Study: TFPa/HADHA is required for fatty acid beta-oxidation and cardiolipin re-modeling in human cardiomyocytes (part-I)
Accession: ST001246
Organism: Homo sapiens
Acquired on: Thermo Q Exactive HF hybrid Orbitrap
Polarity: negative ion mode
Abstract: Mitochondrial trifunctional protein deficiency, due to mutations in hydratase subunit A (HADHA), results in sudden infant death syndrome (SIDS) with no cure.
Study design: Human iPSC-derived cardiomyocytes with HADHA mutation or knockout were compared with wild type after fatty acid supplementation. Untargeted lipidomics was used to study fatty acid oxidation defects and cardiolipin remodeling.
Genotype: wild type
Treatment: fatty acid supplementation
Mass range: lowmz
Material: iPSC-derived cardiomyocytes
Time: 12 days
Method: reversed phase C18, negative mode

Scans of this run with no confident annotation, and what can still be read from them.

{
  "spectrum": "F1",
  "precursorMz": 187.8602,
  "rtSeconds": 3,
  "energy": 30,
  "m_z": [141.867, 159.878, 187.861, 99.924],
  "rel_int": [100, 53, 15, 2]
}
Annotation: Reads as inorganic or metal-containing ion. (p = 0.80)

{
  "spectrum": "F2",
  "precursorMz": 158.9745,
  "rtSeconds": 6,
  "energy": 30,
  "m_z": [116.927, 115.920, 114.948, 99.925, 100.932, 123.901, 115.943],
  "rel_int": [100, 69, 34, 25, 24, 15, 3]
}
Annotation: Reads as inorganic or metal-containing ion. (p = 0.80) The spectrum may be mixed.

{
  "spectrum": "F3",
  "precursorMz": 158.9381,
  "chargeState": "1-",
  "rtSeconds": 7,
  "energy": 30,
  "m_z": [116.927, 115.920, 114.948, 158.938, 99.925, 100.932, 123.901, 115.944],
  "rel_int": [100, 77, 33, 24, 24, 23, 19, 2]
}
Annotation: Reads as inorganic or metal-containing ion. (p = 0.80)

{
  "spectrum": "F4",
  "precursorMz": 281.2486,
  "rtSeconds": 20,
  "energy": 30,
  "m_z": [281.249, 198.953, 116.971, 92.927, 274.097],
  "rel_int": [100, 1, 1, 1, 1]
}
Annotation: Reads as inorganic or metal-containing ion. This scan alone may not settle the call. (p = 0.78)

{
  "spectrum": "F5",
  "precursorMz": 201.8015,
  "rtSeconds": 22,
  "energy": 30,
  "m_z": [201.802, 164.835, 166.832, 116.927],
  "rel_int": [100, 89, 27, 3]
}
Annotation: Reads as inorganic or metal-containing ion. (p = 0.80)

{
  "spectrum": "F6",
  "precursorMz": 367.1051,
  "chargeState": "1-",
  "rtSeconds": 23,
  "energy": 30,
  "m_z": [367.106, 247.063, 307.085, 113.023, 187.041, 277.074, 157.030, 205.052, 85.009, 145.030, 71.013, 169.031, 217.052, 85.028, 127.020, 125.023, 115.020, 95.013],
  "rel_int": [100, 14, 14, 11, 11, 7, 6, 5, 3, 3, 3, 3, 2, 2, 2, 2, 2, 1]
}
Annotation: Losses from the precursor: C2H4O2 to 307.085, C6H10O5 to 205.052, C6H12O6 to 187.041. No formula scored well. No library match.

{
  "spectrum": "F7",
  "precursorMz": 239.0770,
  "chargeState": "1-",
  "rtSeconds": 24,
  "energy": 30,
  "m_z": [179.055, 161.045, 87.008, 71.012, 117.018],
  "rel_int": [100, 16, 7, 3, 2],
  "ann": ["C6H11O6-", "C6H9O5-", "", "", ""]
}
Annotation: Likely myo-Inositol, OC1C(O)C(O)C(O)C(O)C1O or a close isomer (C6H12O6, [M+CH3COO]-). (p = 0.72).
Structure candidates for C6H12O6 [M+CH3COO]-, most likely first: myo-Inositol, OC1C(O)C(O)C(O)C(O)C1O (0.72) | cyclohexane-1,1,2,3,4,5-hexol, OC1CC(O)(O)C(O)C(O)C1O (0.05) | cyclohexane-1,1,2,3,4,6-hexol, OC1CC(O)C(O)(O)C(O)C1O (0.03) | other (0.20)

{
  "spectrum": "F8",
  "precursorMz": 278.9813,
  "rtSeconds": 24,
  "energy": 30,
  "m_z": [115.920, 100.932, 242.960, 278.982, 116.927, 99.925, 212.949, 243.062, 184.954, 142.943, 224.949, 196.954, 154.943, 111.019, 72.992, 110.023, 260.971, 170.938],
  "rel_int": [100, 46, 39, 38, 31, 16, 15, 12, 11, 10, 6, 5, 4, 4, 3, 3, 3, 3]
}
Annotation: Reads as inorganic or metal-containing ion. (p = 0.80)

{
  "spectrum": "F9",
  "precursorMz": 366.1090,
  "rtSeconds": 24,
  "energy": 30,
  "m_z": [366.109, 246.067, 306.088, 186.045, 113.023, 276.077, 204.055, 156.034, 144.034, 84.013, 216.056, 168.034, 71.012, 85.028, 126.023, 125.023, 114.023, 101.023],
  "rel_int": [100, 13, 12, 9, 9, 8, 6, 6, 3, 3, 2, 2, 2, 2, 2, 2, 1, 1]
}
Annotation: Losses from the precursor: C2H4O2 to 306.088, C6H10O5 to 204.055, C6H12O6 to 186.045. No formula scored well. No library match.

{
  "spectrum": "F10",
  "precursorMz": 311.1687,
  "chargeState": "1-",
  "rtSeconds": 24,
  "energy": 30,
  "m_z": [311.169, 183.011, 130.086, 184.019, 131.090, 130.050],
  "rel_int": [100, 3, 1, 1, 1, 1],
  "ann": ["precursor", "C8H7O3S-", "", "", "C7H15S-", ""]
}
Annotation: [M-H]- of C17H28O3S; a weak lead is 4-undecan-3-ylbenzenesulfonic acid, CCCCCCCCC(CC)c1ccc(S(=O)(=O)O)cc1 or something close to it. Likely class: Benzene and substituted derivatives. This scan alone may not settle the call. (p = 0.50).
Structure candidates for C17H28O3S [M-H]-, most likely first: 4-undecan-2-ylbenzenesulfonic acid, CCCCCCCCCC(C)c1ccc(S(=O)(=O)O)cc1 (0.12) | 4-undecan-3-ylbenzenesulfonic acid, CCCCCCCCC(CC)c1ccc(S(=O)(=O)O)cc1 (0.04) | C11-LAS, CCCCCCC(CCCC)c1ccc(S(=O)(=O)O)cc1 (0.04) | other (0.80)

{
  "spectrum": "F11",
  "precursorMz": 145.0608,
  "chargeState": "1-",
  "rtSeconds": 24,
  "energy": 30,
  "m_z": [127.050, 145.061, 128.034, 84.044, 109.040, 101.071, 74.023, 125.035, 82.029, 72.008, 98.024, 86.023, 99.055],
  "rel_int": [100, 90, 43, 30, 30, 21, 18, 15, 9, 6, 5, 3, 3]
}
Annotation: Losses from the precursor: NH3 to 128.034, H2O to 127.050, 2 H2O to 109.040, CO2 to 101.071. No formula scored well. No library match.

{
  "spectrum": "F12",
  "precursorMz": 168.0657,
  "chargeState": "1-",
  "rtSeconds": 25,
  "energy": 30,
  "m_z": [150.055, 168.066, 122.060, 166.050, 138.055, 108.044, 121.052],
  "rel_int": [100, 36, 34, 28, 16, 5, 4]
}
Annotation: Losses from the precursor: H2O to 150.055, CH2O to 138.055, CH2O2 to 122.060. No formula scored well. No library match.

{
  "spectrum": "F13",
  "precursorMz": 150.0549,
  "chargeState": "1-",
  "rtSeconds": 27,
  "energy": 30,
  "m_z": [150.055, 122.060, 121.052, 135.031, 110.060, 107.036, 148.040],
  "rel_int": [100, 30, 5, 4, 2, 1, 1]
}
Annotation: Losses from the precursor: CO to 122.060. No formula scored well. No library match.

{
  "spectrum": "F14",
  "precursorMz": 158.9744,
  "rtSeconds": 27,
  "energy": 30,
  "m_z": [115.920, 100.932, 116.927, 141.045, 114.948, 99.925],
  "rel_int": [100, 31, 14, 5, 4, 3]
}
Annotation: Reads as inorganic or metal-containing ion. (p = 0.80) The spectrum may be mixed.

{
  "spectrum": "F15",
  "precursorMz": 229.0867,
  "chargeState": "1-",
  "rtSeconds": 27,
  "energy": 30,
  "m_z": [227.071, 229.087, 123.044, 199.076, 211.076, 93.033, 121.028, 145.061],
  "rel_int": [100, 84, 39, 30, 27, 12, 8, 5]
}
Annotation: C14H13O3-; most likely C14H14O3 as [M-H]-. No structure assigned.

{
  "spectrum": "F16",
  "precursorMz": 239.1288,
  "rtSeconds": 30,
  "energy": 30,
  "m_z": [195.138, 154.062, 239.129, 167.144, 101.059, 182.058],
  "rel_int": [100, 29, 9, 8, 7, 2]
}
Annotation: Losses from the precursor: CO2 to 195.138. No formula scored well. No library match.

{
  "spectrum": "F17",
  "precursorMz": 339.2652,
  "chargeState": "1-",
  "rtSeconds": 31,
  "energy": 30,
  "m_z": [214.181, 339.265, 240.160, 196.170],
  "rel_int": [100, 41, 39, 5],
  "ann": ["C12H24NO2-", "precursor", "C13H22NO3-", "C12H22NO-"]
}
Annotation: Likely CUDA (internal standard), O=C(O)CCCCCCCCCCCNC(=O)NC1CCCCC1 or a close isomer (C19H36N2O3, [M-H]-). (p = 0.75).
Structure candidates for C19H36N2O3 [M-H]-, most likely first: CUDA (internal standard), O=C(O)CCCCCCCCCCCNC(=O)NC1CCCCC1 (0.75) | other (0.25)

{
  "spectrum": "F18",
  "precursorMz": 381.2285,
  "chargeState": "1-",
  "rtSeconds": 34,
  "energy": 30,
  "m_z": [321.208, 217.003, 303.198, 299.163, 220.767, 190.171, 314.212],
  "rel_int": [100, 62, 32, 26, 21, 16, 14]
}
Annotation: Tentative composition C21H33O6-. This scan alone may not settle the call.

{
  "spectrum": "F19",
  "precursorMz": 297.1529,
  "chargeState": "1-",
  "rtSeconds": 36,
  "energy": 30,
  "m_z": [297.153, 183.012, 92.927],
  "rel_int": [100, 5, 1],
  "ann": ["precursor", "C8H7O3S-", ""]
}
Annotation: C16H25O3S-; most likely C16H26O3S as [M-H]-. No structure assigned. Likely class: Benzene and substituted derivatives. This scan alone may not settle the call. (p = 0.93).
Structure candidates for C16H26O3S [M-H]-, most likely first: 4-decan-2-ylbenzenesulfonic acid, CCCCCCCCC(C)c1ccc(S(=O)(=O)O)cc1 (0.16) | 4-decan-3-ylbenzenesulfonic acid, CCCCCCCC(CC)c1ccc(S(=O)(=O)O)cc1 (0.06) | C10-LAS, CCCCCCC(CCC)c1ccc(S(=O)(=O)O)cc1 (0.04) | 4-decan-5-ylbenzenesulfonic acid, CCCCCC(CCCC)c1ccc(S(=O)(=O)O)cc1 (0.03) | other (0.71)

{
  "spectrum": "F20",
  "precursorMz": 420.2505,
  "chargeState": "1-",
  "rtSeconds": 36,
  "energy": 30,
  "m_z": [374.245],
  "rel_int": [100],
  "ann": ["C21H32N3O3-"]
}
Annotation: Tentative composition C22H34N3O5-. This scan alone may not settle the call. (p = 0.81)

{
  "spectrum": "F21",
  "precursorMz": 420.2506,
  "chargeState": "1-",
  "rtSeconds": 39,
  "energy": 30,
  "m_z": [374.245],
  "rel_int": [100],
  "ann": ["C21H32N3O3-"]
}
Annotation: Tentative composition C22H34N3O5-. This scan alone may not settle the call. (p = 0.81)

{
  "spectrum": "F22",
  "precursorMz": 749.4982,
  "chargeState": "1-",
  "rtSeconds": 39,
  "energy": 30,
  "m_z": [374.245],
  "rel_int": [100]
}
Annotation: The ion at 374.245 would be the monomer if this is a proton-bound dimer. No formula scored well. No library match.

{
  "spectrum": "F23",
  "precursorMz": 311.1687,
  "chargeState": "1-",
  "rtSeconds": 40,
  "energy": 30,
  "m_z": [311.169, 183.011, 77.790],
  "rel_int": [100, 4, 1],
  "ann": ["precursor", "C8H7O3S-", ""]
}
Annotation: C17H27O3S-; most likely C17H28O3S as [M-H]-. No structure assigned. Likely class: Benzene and substituted derivatives. This scan alone may not settle the call. (p = 0.93).
Structure candidates for C17H28O3S [M-H]-, most likely first: 4-undecan-3-ylbenzenesulfonic acid, CCCCCCCCC(CC)c1ccc(S(=O)(=O)O)cc1 (0.12) | 4-undecan-6-ylbenzenesulfonic acid, CCCCCC(CCCCC)c1ccc(S(=O)(=O)O)cc1 (0.10) | C11-LAS, CCCCCCC(CCCC)c1ccc(S(=O)(=O)O)cc1 (0.06) | 4-undecan-2-ylbenzenesulfonic acid, CCCCCCCCCC(C)c1ccc(S(=O)(=O)O)cc1 (0.06) | other (0.66)

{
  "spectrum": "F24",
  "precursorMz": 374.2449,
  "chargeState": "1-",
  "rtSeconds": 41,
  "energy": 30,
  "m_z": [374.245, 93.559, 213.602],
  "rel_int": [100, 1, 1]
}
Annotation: Tentative composition C21H32N3O3-. This ion alone may not settle the call.

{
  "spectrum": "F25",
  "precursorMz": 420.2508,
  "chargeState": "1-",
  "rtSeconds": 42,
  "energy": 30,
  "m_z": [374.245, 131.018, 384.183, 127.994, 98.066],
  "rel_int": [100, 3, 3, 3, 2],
  "ann": ["C21H32N3O3-", "", "", "", ""]
}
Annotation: Tentative composition C22H34N3O5-. (p = 0.82)
